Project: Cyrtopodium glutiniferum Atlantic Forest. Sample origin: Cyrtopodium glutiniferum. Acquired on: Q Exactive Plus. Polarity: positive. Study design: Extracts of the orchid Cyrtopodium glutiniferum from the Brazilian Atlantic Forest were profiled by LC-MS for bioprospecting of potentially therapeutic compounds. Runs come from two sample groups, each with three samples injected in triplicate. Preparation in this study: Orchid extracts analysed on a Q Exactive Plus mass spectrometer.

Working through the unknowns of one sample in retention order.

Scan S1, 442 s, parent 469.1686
83.011 (19)[C2H4NaO2+] 95.011 (31)[C3H4NaO2+] 96.019 (13) 111.006 (8)[C3H4NaO3+] 112.013 (5) 113.021 (48)[C3H6NaO3+] 144.003 (10) 157.048 (12)[C5H10NaO4+] 167.032 (5) 185.042 (69)[C6H10NaO5+] 201.037 (34)[C6H10NaO6+] 203.053 (16)[C6H12NaO6+] 217.048 (19)[C10H10NaO4+] 232.071 (202)[C11H13NaO4+•] 233.075 (35) 243.084 (8) 259.079 (39) 275.089 (21)[C13H16NaO5+] 438.151 (29)[C19H27NaO10+•] 439.157 (24) 469.169 (999)[precursor]
ID: Tentatively COc1cc(C=CCO)cc(OC)c1OC(CO)COC1OC(CO)C(O)C(O)C1O or a related isomer (C20H30O11, [M+Na]+). Likely class: Organooxygen compounds.
Ranked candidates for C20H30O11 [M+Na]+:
65% COc1cc(C=CCO)cc(OC)c1OC(CO)COC1OC(CO)C(O)C(O)C1O
35% other

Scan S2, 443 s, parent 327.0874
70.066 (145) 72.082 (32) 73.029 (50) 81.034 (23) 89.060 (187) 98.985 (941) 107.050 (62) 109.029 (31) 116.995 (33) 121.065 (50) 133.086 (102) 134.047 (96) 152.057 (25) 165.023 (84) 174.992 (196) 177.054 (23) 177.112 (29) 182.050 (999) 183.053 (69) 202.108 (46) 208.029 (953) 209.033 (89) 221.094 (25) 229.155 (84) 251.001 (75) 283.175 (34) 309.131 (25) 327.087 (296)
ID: Low-mass fragments fit 134.047 C5H4N5+, 133.086 C6H13O3+, 121.065 C8H9O+, 107.050 C7H7O+, 89.060 C4H9O2+, 70.066 C4H8N+. Commonly read as 89.060 (polyethylene glycol unit), though other structures fit. Ranked ion formulas (unconfirmed): C12H21KN2O4P+ (score 0.09, explains 88%). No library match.

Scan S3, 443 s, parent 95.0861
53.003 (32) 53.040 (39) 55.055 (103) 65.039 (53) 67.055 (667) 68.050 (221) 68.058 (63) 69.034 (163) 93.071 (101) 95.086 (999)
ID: Precursor loses C2H4 to 67.055. Low-mass fragments fit 93.071 C7H9+. No confident formula. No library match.

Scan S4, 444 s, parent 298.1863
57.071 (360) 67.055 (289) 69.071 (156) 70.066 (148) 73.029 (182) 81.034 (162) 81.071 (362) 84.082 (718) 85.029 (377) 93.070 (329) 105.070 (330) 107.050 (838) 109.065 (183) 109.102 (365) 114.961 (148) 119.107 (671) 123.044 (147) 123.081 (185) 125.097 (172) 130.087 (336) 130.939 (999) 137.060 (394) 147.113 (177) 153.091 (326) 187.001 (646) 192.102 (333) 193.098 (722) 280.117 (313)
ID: Low-mass fragments fit 147.113 C6H15N2O2+, 119.107 C6H15O2+, 93.070 C7H9+, 85.029 C4H5O2+, 84.082 C5H10N+, 81.071 C6H9+, 81.034 C5H5O+, 73.029 C3H5O2+, 70.066 C4H8N+, 57.071 C4H9+. Commonly read as 84.082 (lysine or pipecolate immonium), though other structures fit. No confident formula. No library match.

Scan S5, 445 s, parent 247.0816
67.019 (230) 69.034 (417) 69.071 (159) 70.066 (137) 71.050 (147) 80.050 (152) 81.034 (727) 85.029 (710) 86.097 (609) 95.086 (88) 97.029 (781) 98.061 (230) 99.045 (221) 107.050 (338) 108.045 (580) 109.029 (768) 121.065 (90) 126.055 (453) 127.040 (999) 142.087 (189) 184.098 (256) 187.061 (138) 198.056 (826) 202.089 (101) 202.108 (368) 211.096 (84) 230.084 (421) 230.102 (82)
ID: Precursor loses C2H4O2 to 187.061, C6H10O5 to 85.029, C6H8O6 to 71.050, C6H12O6 to 67.019. Low-mass fragments fit 142.087 C7H12NO2+, 127.040 C6H7O3+, 126.055 C6H8NO2+, 109.029 C6H5O2+, 108.045 C6H6NO+, 107.050 C7H7O+, 99.045 C5H7O2+, 98.061 C5H8NO+, 97.029 C5H5O2+, 85.029 C4H5O2+, 81.034 C5H5O+, 80.050 C5H6N+, 71.050 C4H7O+, 69.071 C5H9+, 69.034 C4H5O+, 67.019 C4H3O+. No confident formula. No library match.

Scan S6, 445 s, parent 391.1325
58.996 (30) 70.066 (38) 71.086 (37) 76.022 (383)[C2H6NS+] 107.050 (999)[C7H7O+] 108.053 (53) 116.017 (105)[C4H6NOS+] 124.040 (41)[C6H6NO2+] 144.012 (93)[C5H6NO2S+] 149.024 (252)[C8H5O3+] 162.022 (391)[C5H8NO3S+] 167.034 (34) 179.049 (846)[C5H11N2O3S+] 180.052 (43) 268.082 (30) 285.091 (407)[C12H17N2O4S+] 286.095 (53) 374.125 (22) 391.136 (55)[precursor]
ID: C19H23N2O5S+; most likely C19H22N2O5S as [M+H]+. No structure assigned.

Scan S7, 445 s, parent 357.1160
69.071 (5) 137.060 (38)[C8H9O2+] 175.087 (9) 195.065 (5) 201.037 (6) 203.053 (10)[C6H12NaO6+] 203.082 (11) 221.093 (12) 227.052 (9) 243.048 (36)[C8H12NaO7+] 245.064 (26)[C8H14NaO7+] 271.043 (9)[C9H12NaO8+ (C5H10O lost)] 287.038 (221)[C9H12NaO9+ (C5H10 lost)] 288.041 (22) 289.053 (159)[C9H14NaO9+ (C5H8 lost)] 290.057 (19) 313.126 (26) 357.116 (999)[precursor]
ID: C14H22NaO9+; most likely C14H22O9 as [M+Na]+. No structure assigned.
Ranked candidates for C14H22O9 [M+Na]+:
9% C=CC(C)(C)OC1OC(COC(=O)CC(=O)O)C(O)C(O)C1O (in silico)
3% CC(C)=CCOC1OC(COC(=O)CC(=O)O)C(O)C(O)C1O (in silico)
88% other

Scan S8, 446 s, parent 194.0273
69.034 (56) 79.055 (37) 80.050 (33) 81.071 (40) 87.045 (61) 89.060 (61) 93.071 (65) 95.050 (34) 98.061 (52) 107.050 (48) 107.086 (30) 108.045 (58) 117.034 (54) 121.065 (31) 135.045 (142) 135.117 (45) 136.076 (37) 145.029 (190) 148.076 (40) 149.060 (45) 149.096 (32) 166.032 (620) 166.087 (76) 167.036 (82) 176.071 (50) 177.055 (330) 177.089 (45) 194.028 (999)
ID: Precursor loses CO to 166.032. Low-mass fragments fit 108.045 C6H6NO+, 107.050 C7H7O+, 95.050 C6H7O+, 79.055 C6H7+. No confident formula. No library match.

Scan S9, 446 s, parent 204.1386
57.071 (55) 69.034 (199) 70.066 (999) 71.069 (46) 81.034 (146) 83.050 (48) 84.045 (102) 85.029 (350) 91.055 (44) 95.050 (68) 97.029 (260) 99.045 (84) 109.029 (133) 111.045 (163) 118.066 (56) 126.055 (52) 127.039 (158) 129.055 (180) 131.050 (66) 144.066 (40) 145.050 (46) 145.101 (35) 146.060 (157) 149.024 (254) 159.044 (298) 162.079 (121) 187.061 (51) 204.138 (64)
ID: C13H18NO+; most likely C13H17NO as [M+H]+. No structure assigned. Some main peaks are unassigned, so the spectrum may be mixed.

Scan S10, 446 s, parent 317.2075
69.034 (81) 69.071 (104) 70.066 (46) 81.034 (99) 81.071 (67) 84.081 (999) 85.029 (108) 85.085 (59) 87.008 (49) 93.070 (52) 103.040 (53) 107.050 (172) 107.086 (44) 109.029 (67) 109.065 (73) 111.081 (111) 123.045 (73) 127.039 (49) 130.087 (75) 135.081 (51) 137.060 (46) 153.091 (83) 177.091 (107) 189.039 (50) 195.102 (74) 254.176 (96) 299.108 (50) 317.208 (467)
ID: Low-mass fragments fit 135.081 C9H11O+, 130.087 C6H12NO2+, 123.045 C7H7O2+, 111.081 C7H11O+, 109.065 C7H9O+, 109.029 C6H5O2+, 107.050 C7H7O+, 103.040 C4H7O3+, 93.070 C7H9+, 85.029 C4H5O2+, 84.081 C5H10N+, 81.071 C6H9+, 81.034 C5H5O+, 69.071 C5H9+, 69.034 C4H5O+. Commonly read as 84.081 (lysine or pipecolate immonium), though other structures fit. Ranked ion formulas (unconfirmed): C15H29N2O5+ (score 0.49, explains 87%). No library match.

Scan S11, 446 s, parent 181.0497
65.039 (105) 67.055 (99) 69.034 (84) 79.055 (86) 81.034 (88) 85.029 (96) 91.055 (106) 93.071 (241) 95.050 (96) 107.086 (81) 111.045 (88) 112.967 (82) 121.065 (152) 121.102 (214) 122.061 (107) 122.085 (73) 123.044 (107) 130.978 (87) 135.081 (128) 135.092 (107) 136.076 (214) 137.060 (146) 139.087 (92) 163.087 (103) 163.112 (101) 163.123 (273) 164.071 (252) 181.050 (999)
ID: Best ion formula, uncertain: C9H9O4+. Possibly formed in the source.

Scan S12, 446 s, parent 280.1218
69.034 (58)[C4H5O+] 74.007 (227)[C2H4NS+] 79.055 (52)[C6H7+] 81.071 (69)[C6H9+] 84.082 (57)[C5H10N+] 88.040 (54)[C3H6NO2+] 93.071 (79)[C7H9+] 95.086 (259)[C7H11+] 105.070 (60)[C8H9+] 107.050 (70)[C7H7O+] 107.086 (60)[C8H11+] 120.012 (999)[C3H6NO2S+] 121.065 (55)[C8H9O+] 123.081 (52)[C8H11O+] 127.039 (149)[C6H7O3+] 127.058 (58)[C7H11S+] 131.086 (75)[C10H11+] 149.023 (79)[C8H5O3+] 149.097 (55)[C10H13O+] 150.027 (98) 154.087 (165)[C8H12NO2+] 159.081 (77) 177.091 (159)[C11H13O2+] 216.106 (110)[C10H18NO2S+ (CH2O2 + H2O lost)] 244.100 (167)[C11H18NO3S+ (2 H2O lost)] 262.111 (211) 263.091 (80) 280.122 (449)[precursor]
ID: Best ion formula, uncertain: C11H22NO5S+.

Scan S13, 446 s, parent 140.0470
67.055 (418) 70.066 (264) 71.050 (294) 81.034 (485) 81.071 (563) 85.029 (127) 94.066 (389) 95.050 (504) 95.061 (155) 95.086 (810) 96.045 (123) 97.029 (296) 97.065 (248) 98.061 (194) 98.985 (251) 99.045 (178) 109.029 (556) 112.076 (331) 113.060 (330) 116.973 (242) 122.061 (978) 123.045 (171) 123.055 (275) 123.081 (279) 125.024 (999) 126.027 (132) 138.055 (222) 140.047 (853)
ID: Low-mass fragments fit 125.024 C6H5O3+, 123.045 C7H7O2+, 109.029 C6H5O2+, 99.045 C5H7O2+, 97.029 C5H5O2+, 96.045 C5H6NO+, 95.050 C6H7O+, 85.029 C4H5O2+, 81.034 C5H5O+, 71.050 C4H7O+. No confident formula. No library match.

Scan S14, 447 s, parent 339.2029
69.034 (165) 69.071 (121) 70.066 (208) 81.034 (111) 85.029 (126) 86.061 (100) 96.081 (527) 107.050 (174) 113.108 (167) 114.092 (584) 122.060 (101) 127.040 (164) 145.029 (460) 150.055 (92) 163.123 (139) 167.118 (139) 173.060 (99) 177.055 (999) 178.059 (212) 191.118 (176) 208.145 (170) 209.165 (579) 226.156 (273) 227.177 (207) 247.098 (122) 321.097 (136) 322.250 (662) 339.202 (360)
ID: Low-mass fragments fit 127.040 C6H7O3+, 122.060 C7H8NO+, 114.092 C6H12NO+, 113.108 C6H13N2+, 107.050 C7H7O+, 96.081 C6H10N+, 86.061 C4H8NO+, 85.029 C4H5O2+, 81.034 C5H5O+, 70.066 C4H8N+, 69.071 C5H9+, 69.034 C4H5O+. Commonly read as 70.066 (proline immonium), though other structures fit. No confident formula. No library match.

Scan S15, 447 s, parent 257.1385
57.034 (48)[C3H5O+] 75.045 (35) 91.055 (24) 105.070 (244)[C8H9+] 106.074 (25) 107.050 (52)[C7H7O+] 121.065 (89)[C8H9O+] 133.065 (509)[C9H9O+] 134.068 (64) 137.060 (999)[C8H9O2+] 138.064 (105) 163.075 (36) 165.091 (289)[C10H13O2+ (C3H8O3 lost)] 166.095 (38) 175.076 (33) 183.102 (76)[C10H15O3+ (C3H6O2 lost)] 203.108 (25) 221.118 (25) 229.050 (25) 229.099 (45) 257.135 (29)
ID: Tentatively 2-[4-(3-Hydroxypropyl)-2-methoxyphenoxy]-1,3-propanediol, COc1cc(CCCO)ccc1OC(CO)CO (C13H20O5, [M+H]+).
Ranked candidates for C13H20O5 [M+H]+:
63% 2-[4-(3-Hydroxypropyl)-2-methoxyphenoxy]-1,3-propanediol, COc1cc(CCCO)ccc1OC(CO)CO
37% other

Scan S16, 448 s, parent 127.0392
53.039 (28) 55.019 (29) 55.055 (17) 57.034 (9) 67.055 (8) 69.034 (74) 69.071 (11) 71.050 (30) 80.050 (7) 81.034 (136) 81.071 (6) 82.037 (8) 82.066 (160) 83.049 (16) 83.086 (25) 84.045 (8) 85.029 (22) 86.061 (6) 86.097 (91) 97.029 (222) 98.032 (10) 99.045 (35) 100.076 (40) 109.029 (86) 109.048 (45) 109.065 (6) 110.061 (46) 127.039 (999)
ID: Precursor loses H2O to 109.029, CO to 99.045, CH2O to 97.029, CH2O2 to 81.034. Low-mass fragments fit 109.029 C6H5O2+, 99.045 C5H7O2+, 97.029 C5H5O2+, 85.029 C4H5O2+, 83.049 C5H7O+, 81.034 C5H5O+, 71.050 C4H7O+. No confident formula. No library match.

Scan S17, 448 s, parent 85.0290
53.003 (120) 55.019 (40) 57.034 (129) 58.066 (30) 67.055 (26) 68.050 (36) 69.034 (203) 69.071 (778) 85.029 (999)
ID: Precursor loses CO to 57.034, CH4O to 53.003. Low-mass fragments fit 69.034 C4H5O+. No confident formula. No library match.

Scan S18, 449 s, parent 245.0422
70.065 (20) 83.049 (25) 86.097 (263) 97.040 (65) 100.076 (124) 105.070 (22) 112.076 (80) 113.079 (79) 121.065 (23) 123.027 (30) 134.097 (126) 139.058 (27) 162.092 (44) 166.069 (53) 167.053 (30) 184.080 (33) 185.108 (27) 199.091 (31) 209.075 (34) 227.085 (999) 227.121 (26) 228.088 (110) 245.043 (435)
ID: Low-mass fragments fit 112.076 C6H10NO+, 100.076 C5H10NO+, 97.040 C4H5N2O+. No confident formula. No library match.

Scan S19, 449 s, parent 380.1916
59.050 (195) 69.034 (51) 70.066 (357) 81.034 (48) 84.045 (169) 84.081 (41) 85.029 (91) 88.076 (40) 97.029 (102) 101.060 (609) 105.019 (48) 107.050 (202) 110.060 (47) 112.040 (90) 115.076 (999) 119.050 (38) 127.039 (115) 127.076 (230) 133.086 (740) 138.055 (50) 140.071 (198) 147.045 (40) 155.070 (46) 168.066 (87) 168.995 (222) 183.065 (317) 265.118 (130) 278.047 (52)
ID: Ranked ion formulas (unconfirmed): C16H30NO9+ (score 0.77, explains 78%). Under C16H30NO9+: peaks explained: 183.065 C9H11O4+, 168.066 C8H10NO3+, 155.070 C8H11O3+, 133.086 C6H13O3+, 127.076 C7H11O2+, 127.039 C6H7O3+, 115.076 C6H11O2+, 107.050 C7H7O+, 105.019 C3H5O4+, 101.060 C5H9O2+, 97.029 C5H5O2+, 85.029 C4H5O2+, 81.034 C5H5O+, 69.034 C4H5O+, 59.050 C3H7O+. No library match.
